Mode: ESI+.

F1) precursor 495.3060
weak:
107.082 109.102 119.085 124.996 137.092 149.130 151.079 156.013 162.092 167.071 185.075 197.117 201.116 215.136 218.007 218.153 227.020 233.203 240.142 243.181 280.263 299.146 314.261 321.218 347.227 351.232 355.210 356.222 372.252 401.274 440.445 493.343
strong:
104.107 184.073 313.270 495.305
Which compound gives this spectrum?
Fragments with one fitting formula: 119.085 C9H11+, 104.107 C5H14NO+. Possible markers: 104.107 (choline). Elutes at 11.8 min.

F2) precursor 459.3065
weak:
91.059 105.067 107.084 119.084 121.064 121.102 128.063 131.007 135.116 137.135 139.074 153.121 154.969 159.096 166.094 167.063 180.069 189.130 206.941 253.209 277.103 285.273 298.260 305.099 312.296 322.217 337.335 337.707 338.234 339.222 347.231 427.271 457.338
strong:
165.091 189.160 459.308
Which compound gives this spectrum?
Fragments with one fitting formula: 165.091 C10H13O2+, 135.116 C10H15+. Elutes at 11.8 min.

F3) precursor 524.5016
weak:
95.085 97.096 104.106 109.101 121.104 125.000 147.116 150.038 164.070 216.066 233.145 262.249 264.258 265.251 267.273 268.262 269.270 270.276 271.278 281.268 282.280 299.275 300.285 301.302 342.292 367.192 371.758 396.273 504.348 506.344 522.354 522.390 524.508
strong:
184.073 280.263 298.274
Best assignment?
Fragments with one fitting formula: 147.116 C11H15+, 104.106 C5H14NO+, 95.085 C7H11+. Elutes at 12.6 min.

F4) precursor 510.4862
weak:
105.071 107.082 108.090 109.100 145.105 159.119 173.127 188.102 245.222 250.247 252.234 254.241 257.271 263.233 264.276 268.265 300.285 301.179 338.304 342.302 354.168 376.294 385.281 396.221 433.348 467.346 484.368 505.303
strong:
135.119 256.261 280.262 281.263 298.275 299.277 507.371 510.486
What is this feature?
Tentative composition C32H64NO3+. Much of the strong signal is not assigned to this ion. Elutes at 12.4 min.

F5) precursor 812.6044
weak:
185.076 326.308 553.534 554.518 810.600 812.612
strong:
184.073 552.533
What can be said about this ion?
A weak lead: PC 38:4, C46H84NO8P, [M+H]+. What was isolated is the M+2 isotope of that ion. Elutes at 12.4 min.

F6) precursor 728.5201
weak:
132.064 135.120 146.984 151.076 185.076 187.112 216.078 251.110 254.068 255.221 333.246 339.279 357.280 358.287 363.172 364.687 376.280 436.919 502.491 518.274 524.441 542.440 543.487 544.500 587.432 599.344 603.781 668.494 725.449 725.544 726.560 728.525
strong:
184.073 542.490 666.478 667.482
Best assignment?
Ion C40H75NO8P+, likely [M+H]+ of C40H74NO8P; structure open. Elutes at 12.5 min.
Peaks: 146.984: C4H4O4P+; 184.073: C5H15NO4P+; 542.490: C36H64NO2+ (loss of C4H11O6P); 543.487: C33H68O3P+ (loss of C7H7NO5); 728.525: C40H75NO8P+ precursor

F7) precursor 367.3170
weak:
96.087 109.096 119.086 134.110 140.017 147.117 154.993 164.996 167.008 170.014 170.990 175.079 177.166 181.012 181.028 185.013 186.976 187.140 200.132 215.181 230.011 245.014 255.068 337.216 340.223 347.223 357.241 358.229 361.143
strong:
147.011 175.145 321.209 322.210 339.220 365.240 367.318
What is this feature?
Fragments with one fitting formula: 147.117 C11H15+, 119.086 C9H11+. Elutes at 11.8 min.

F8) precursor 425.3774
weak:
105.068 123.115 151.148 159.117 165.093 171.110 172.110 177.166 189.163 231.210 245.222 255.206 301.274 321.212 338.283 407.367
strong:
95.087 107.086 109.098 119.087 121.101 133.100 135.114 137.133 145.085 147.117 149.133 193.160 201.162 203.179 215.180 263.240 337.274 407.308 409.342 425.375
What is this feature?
Ion formula C30H49O+; adduct and structure open. Much of the strong signal is not assigned to this ion. Elutes at 12.0 min.

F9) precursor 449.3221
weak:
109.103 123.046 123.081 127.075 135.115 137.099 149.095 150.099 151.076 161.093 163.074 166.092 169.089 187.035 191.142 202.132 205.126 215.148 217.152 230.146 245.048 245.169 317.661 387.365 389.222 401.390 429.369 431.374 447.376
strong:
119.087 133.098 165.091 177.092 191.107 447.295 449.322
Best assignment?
Fragments with one fitting formula: 165.091 C10H13O2+, 151.076 C9H11O2+, 127.075 C7H11O2+. Elutes at 12.4 min.

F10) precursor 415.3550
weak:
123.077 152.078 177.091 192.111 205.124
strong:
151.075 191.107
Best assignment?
Ranked ion formulas (unconfirmed): C28H47O2+, score 0.46; C23H47N2O4+, score 0.08. Elutes at 11.8 min.

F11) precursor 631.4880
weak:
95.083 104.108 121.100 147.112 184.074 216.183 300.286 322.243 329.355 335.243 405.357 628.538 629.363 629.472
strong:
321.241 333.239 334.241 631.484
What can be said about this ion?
Ion C37H68NaO6+, likely [M+Na]+ of C37H68O6; structure open. Elutes at 12.6 min.
Peaks: 121.100: C9H13+; 321.241: C20H33O3+; 631.484: C37H68NaO6+ precursor
Possible structures for C37H68O6 [M+Na]+ (probability): CCCCCCC(O)CC=CCCCCCCCC(=O)OCOC(=O)CCCCCCCC=CCC(O)CCCCCC (0.35); CCCCCC=CCC(O)CCCCCCCCC(=O)OCOC(=O)CCCCCCCCC(O)CC=CCCCCC (0.06); something else (0.59)

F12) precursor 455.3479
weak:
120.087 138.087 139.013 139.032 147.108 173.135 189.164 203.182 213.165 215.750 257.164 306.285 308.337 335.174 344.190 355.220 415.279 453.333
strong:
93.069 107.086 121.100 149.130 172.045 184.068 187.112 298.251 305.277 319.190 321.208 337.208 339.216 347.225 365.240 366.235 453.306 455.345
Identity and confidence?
Fragments with one fitting formula: 139.013 C5H3N2O3+, 121.100 C9H13+, 107.086 C8H11+, 93.069 C7H9+. Elutes at 11.8 min.

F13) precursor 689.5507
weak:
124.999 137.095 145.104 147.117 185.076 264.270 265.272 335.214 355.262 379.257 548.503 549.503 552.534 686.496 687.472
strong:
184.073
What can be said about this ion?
Ranked ion formulas (unconfirmed): C38H77N2O6S+, score 0.08. Elutes at 12.2 min.

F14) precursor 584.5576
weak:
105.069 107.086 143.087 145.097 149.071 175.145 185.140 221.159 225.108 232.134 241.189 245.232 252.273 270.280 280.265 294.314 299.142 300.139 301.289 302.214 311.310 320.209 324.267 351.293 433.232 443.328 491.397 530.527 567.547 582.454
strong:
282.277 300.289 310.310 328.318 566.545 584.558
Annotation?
Ion formula C36H74NO4+; adduct and structure open. This scan alone may not settle the call. Elutes at 12.1 min.

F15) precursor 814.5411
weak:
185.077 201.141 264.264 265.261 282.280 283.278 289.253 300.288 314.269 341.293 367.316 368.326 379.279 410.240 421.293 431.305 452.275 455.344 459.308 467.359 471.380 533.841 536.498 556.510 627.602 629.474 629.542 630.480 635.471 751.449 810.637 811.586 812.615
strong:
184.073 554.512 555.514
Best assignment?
Ion formula C40H81NO13P+; adduct and structure open. Elutes at 11.9 min.
Peaks: 184.073: C5H15NO4P+; 282.280: C18H36NO+; 300.288: C18H38NO2+; 314.269: C18H36NO3+; 421.293: C25H41O5+; 554.512: C34H68NO4+; 630.480: C35H69NO6P+ (loss of C5H12O7)

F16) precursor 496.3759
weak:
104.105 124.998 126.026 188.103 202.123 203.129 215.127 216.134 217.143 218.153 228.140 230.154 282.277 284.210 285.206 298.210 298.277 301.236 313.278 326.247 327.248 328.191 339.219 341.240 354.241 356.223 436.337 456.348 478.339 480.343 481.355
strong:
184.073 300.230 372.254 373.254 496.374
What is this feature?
Tentative composition C25H55NO6P+. Elutes at 12.2 min.

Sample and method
Organism or sample type: Mus musculus
Instrument: maXis
Preparation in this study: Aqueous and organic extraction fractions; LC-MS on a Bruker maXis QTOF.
Extract: aqueous
Data set: Mouse dataset
Tags: Mouse
